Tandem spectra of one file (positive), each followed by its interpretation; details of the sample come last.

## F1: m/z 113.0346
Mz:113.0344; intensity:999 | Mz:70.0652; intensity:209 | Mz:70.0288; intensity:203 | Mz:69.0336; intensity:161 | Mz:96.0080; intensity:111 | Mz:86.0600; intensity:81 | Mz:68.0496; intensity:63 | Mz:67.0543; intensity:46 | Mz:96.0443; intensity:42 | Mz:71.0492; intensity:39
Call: Composition C4H5N2O2+; not identified further. Observed at 0.4 min.

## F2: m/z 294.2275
Mz:100.1121; intensity:999 | Mz:120.0808; intensity:131 | Mz:192.1232; intensity:101; ann:C8H18NO4+ (loss of C6H14O) | Mz:191.0227; intensity:80 | Mz:86.0963; intensity:72 | Mz:173.0122; intensity:67 | Mz:84.0807; intensity:62 | Mz:131.9743; intensity:59 | Mz:86.0601; intensity:59 | Mz:83.0856; intensity:56; ann:C6H11+
Call: Best ion formula, uncertain: C14H32NO5+. The call may need more than this one scan. Observed at 0.5 min.

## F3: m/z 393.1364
Mz:393.1365; intensity:999; ann:C14H26NaO11+ precursor | Mz:231.0839; intensity:393; ann:C8H16NaO6+ (loss of C6H10O5) | Mz:185.0421; intensity:104; ann:C6H10NaO5+ | Mz:347.0948; intensity:70; ann:C12H20NaO10+ (loss of C2H6O) | Mz:140.0681; intensity:46 | Mz:232.0875; intensity:20 | Mz:265.0229; intensity:14 | Mz:256.9818; intensity:13 | Mz:149.0233; intensity:12 | Mz:231.0192; intensity:11
Call: Best ion formula, uncertain: C14H26NaO11+. This ion alone may not settle the call. Observed at 0.3 min.

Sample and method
Source given for the study: built environment
Instrument: Q Exactive
Preparation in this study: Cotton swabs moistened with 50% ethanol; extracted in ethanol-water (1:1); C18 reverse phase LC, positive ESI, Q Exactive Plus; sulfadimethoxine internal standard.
Sample: surface location: floor_by_exit; method: C18 positive ESI Q Exactive Plus; setting: research building; material: cloth surface swab; extract: 50% ethanol
Project: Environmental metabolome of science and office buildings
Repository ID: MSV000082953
